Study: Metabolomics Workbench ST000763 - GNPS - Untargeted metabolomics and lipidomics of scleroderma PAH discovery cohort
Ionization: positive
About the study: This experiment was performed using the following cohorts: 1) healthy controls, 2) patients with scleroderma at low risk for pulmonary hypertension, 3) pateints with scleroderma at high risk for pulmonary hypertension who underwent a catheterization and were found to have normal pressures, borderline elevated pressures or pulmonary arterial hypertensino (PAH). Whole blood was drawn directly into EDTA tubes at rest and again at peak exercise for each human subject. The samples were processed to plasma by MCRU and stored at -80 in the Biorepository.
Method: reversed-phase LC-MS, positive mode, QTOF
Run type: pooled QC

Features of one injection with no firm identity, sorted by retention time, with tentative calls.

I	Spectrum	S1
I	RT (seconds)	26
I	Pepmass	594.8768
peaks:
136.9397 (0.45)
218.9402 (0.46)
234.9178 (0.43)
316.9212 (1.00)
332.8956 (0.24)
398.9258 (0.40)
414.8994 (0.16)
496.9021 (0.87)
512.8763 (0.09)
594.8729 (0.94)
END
Reads as inorganic or metal-containing ion. (p = 0.80)

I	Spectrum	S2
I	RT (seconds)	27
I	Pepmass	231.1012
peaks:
115.0555 (0.10)
141.0680 (0.14)
152.0616 (0.11) <C12H8+•>
153.0685 (0.21)
154.0751 (0.12)
158.0740 (0.06)
170.0731 (0.33) <C12H10O+•>
185.0962 (1.00) <C13H13O+ (CH2O2 lost)>
214.1081 (0.06)
231.1014 (0.90) <C14H15O3+ (precursor)>
END
Likely formula C14H14O3 ([M+H]+, ion C14H15O3+). A better scan would help confirm this. (p = 0.88)

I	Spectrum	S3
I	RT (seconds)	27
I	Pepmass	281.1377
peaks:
69.0357 (0.15)
85.0288 (0.05) <C4H5O2+>
91.0553 (0.11)
107.0867 (0.33)
119.0870 (0.05)
129.0544 (0.10) <C6H9O3+>
133.0648 (0.06) <C9H9O+>
135.0809 (1.00) <C9H11O+>
147.0658 (0.14) <C6H11O4+>
281.1395 (0.89) <C15H21O5+ (precursor)>
END
Ion formula probably C15H21O5+. Another ion of the same compound would help confirm this. (p = 0.73)

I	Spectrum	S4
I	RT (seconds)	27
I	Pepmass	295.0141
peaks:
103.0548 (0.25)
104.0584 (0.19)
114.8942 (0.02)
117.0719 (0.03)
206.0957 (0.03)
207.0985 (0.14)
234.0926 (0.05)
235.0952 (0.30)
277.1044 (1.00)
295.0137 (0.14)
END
Reads as inorganic or metal-containing ion. A better scan would help confirm this. (p = 0.69)

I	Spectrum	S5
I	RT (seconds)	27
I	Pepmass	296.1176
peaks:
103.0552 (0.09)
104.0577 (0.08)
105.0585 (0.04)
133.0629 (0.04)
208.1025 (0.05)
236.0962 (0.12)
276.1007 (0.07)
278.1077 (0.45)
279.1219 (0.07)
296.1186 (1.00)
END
Precursor loses H2O to 278.1077, C2H4O2 to 236.0962.

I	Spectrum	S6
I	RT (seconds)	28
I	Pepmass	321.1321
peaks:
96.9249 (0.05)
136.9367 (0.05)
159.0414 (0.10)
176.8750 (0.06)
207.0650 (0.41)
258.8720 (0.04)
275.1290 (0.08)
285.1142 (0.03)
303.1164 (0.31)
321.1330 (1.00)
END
The ion is C17H21O6+. A better scan would help confirm this.

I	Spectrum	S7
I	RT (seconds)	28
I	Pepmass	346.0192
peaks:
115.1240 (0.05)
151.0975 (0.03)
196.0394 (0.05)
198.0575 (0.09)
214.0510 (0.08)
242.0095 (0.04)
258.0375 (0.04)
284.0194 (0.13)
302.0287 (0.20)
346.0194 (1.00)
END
Reads as metal adduct ion. (p = 0.65)

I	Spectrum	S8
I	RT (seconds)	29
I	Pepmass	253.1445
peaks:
71.0509 (0.09)
91.0558 (0.23)
105.0714 (0.07)
107.0871 (0.62)
119.0852 (0.43) <C9H11+>
133.0664 (0.17)
135.0805 (0.97) <C9H11O+>
151.0726 (0.07)
235.1655 (0.09)
253.1439 (1.00) <C14H21O4+ (precursor)>
END
Ion formula probably C14H21O4+. The call may need more than this one scan. (p = 0.57)

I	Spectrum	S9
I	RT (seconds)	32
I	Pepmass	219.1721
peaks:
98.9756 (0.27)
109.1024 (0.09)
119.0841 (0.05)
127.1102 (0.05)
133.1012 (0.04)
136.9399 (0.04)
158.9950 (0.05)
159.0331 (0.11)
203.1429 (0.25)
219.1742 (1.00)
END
Unassigned.

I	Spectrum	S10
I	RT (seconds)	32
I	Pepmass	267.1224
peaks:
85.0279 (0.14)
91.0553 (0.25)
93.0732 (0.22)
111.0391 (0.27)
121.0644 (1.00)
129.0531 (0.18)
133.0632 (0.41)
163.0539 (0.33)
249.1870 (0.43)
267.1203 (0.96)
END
Precursor loses C6H10O4 to 121.0644. By mass alone: 85.0279 C4H5O2+.

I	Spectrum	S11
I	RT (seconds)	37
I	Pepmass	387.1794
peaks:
93.0704 (0.03) <C7H9+>
105.0698 (0.77) <C8H9+>
119.0491 (0.03) <C8H7O+>
121.0647 (0.13) <C8H9O+>
147.0648 (0.03) <C6H11O4+>
175.0159 (0.07)
267.1219 (0.07) <C14H19O5+>
281.1020 (0.03) <C14H17O6+>
331.1305 (0.20)
387.1824 (1.00) <C22H27O6+ (precursor)>
END
Tentatively Cc1ccc(C2OC3COC(c4ccc(C)cc4)OC3C(C(O)CO)O2)cc1 (C22H26O6, [M+H]+). (p = 0.51).
Structure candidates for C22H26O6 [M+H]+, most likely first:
  Cc1ccc(C2OC3COC(c4ccc(C)cc4)OC3C(C(O)CO)O2)cc1 (51%)
  Cc1ccc(C2OCC(C(O)C(O)C3COC(c4ccc(C)cc4)O3)O2)cc1 (5%)
  not listed (44%)

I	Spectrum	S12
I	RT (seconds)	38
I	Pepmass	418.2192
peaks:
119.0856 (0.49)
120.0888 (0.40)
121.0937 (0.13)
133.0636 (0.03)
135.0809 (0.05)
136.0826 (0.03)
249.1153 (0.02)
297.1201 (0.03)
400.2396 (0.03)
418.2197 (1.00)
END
By mass alone: 135.0809 C9H11O+, 119.0856 C9H11+.

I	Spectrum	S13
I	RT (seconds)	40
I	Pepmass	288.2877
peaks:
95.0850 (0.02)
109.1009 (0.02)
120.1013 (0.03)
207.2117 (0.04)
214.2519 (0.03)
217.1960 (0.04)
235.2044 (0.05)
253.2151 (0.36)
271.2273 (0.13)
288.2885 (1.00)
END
Ion formula probably C17H38NO2+.

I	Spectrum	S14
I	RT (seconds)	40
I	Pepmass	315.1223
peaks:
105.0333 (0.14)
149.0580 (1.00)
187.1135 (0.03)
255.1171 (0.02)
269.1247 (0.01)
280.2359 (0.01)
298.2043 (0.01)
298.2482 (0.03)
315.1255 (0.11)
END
The ion is C18H19O5+. A better scan would help confirm this. Much of the strong signal is not assigned to this ion.

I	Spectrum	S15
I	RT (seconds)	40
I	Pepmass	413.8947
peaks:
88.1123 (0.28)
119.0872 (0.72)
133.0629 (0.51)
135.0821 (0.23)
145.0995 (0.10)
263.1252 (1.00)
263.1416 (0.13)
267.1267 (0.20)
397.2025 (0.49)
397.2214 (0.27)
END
Reads as inorganic or metal-containing ion. A better scan would help confirm this. (p = 0.75)

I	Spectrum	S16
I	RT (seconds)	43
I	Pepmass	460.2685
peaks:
107.0855 (0.03)
119.0854 (0.74) <C9H11+>
129.0545 (0.02)
135.0798 (0.23) <C9H11O+>
281.1381 (0.14) <C15H21O5+>
295.1151 (0.03)
397.2015 (0.03)
415.2110 (0.92) <C24H31O6+ (C2H7N lost)>
443.2068 (0.13)
460.2688 (1.00) <C26H38NO6+ (precursor)>
END
Ion formula probably C26H38NO6+. (p = 0.59)

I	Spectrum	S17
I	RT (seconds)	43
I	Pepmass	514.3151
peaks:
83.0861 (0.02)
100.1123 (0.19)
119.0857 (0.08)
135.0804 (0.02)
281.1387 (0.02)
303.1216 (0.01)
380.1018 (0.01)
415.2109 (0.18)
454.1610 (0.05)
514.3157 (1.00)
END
Candidate ion formulas, none certain: C30H44NO6+, score 0.69. Under C30H44NO6+: assigned ions: 415.2109 C24H31O6+, 303.1216 C17H19O5+, 281.1387 C15H21O5+, 135.0804 C9H11O+, 119.0857 C9H11+, 100.1123 C6H14N+, 83.0861 C6H11+.

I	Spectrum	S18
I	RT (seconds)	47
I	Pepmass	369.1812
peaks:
57.0728 (0.02)
83.0500 (0.14) <C5H7O+>
129.0677 (0.03)
133.0613 (0.03)
147.1281 (0.02)
175.0142 (0.11)
227.0473 (0.05)
257.0551 (0.13) <C13H9N2O4+>
313.1190 (1.00) <C17H17N2O4+ (C4H8 lost)>
369.1807 (0.72) <C21H25N2O4+ (precursor)>
END
Ion formula probably C21H25N2O4+. (p = 0.73)

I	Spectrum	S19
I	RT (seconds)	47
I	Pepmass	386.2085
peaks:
83.0502 (0.07)
133.0643 (0.03)
145.1010 (0.02)
175.0155 (0.05) <C6H8O4P+>
201.1288 (0.02)
227.0478 (0.03)
257.0566 (0.11) <C11H14O5P+>
313.1196 (0.91) <C15H22O5P+ (C4H11N lost)>
369.1823 (1.00) <C19H30O5P+ (NH3 lost)>
386.2083 (0.18) <C19H33NO5P+ (precursor)>
END
Ion formula probably C19H33NO5P+. (p = 0.57)

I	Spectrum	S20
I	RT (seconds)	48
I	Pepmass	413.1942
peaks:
105.0706 (0.06) <C8H9+>
111.0445 (0.09) <C6H7O2+>
133.0645 (0.94) <C9H9O+>
135.0818 (0.08)
151.0748 (0.09) <C9H11O2+>
261.1088 (0.06)
263.1268 (0.30) <C15H19O4+>
279.1208 (0.80)
395.1877 (0.14) <C24H27O5+ (H2O lost)>
413.1978 (1.00) <C24H29O6+ (precursor)>
END
Likely formula C24H28O6 ([M+H]+, ion C24H29O6+). (p = 0.89)

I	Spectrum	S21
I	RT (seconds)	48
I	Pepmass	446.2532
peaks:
119.0857 (0.26) <C9H11+>
133.1011 (0.22) <C10H13+>
135.0798 (0.10) <C9H11O+>
149.0954 (0.11) <C10H13O+>
208.9545 (0.03)
281.1433 (0.05)
295.1548 (0.06) <C16H23O5+>
428.8903 (0.12)
429.2264 (1.00) <C25H33O6+ (NH3 lost)>
446.2520 (0.24) <C25H36NO6+ (precursor)>
END
Ion formula probably C25H36NO6+. Another ion of the same compound would help confirm this. (p = 0.59)

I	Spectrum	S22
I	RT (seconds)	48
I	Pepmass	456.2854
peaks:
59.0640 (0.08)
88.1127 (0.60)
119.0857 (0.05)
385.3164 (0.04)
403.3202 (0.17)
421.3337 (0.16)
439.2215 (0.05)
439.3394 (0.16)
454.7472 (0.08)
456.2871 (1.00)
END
By mass alone: 119.0857 C9H11+, 88.1127 C5H14N+.

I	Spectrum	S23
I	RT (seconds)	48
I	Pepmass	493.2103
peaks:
175.0159 (0.10) <C6H8O4P+>
321.0265 (0.07)
331.1314 (0.31)
377.0865 (0.20)
387.1913 (0.18)
395.1017 (0.36) <C15H25O8P2+ (C7H14 lost)>
432.8864 (0.10)
433.1549 (0.26) <C19H31O7P2+ (C3H8O lost)>
451.1626 (1.00) <C19H33O8P2+ (C3H6 lost)>
493.2120 (0.88) <C22H39O8P2+ (precursor)>
END
Ion formula probably C22H39O8P2+. Another ion of the same compound would help confirm this. (p = 0.66)

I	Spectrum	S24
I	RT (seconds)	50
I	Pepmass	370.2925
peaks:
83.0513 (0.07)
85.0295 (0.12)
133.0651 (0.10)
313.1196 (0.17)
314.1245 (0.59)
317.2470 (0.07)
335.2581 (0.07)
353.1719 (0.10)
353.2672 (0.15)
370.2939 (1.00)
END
Ion formula probably C21H40NO4+. A better scan would help confirm this.

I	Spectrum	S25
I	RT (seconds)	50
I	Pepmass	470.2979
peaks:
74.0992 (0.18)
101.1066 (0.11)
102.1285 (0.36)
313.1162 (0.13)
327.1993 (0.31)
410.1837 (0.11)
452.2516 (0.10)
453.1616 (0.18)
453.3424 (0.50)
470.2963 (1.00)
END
By mass alone: 102.1285 C6H16N+, 101.1066 C5H13N2+.

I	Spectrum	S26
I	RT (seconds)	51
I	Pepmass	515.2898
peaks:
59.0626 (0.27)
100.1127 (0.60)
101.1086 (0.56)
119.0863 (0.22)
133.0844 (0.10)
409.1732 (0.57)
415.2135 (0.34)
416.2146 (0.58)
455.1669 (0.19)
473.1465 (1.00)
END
By mass alone: 119.0863 C9H11+, 100.1127 C6H14N+.

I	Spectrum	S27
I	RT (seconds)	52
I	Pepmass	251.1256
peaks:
55.0583 (0.03)
79.0542 (0.05) <C6H7+>
91.0533 (0.03)
105.0722 (0.20)
133.0649 (1.00) <C9H9O+>
149.0231 (0.15)
149.0431 (0.03)
209.1119 (0.04)
209.1620 (0.02)
251.1277 (0.25) <C12H20NaO4+ (precursor)>
END
Ion formula probably C12H20NaO4+. The call may need more than this one scan. (p = 0.62)

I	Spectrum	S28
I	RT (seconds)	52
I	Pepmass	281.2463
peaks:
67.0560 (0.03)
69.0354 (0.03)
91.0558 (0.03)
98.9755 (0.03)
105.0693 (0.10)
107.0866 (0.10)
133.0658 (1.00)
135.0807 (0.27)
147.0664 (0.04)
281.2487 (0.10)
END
The ion is C18H33O2+. A better scan would help confirm this.

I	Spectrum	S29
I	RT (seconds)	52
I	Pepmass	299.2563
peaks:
95.0855 (0.12) <C7H11+>
130.9369 (0.13)
187.0014 (0.22)
239.1277 (0.18)
243.0639 (0.10)
245.2285 (0.12)
253.2579 (0.10)
263.2368 (0.20) <C18H31O+ (2 H2O lost)>
281.2460 (1.00) <C18H33O2+ (H2O lost)>
299.2575 (0.27) <C18H35O3+ (precursor)>
END
Likely formula C18H34O3 ([M+H]+, ion C18H35O3+). A better scan would help confirm this. (p = 0.77).
Structure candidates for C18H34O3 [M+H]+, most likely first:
  10-Oxooctadecanoic acid, CCCCCCCCC(=O)CCCCCCCCC(=O)O (12%)
  12-Oxooctadecanoic acid, CCCCCCC(=O)CCCCCCCCCCC(=O)O (6%)
  4-Oxooctadecanoic acid, CCCCCCCCCCCCCCC(=O)CCC(=O)O (3%)
  not listed (79%)

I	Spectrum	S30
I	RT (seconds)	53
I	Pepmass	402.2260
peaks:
105.0710 (0.03)
133.0652 (1.00) <C9H9O+>
156.0919 (0.02)
171.1163 (0.06) <C13H15+>
235.1328 (0.04)
251.1275 (0.59) <C14H19O4+>
339.1941 (0.02)
367.1923 (0.04)
385.2017 (0.22) <C23H29O5+ (NH3 lost)>
402.2269 (0.08) <C23H32NO5+ (precursor)>
END
Ion formula probably C23H32NO5+. (p = 0.67)
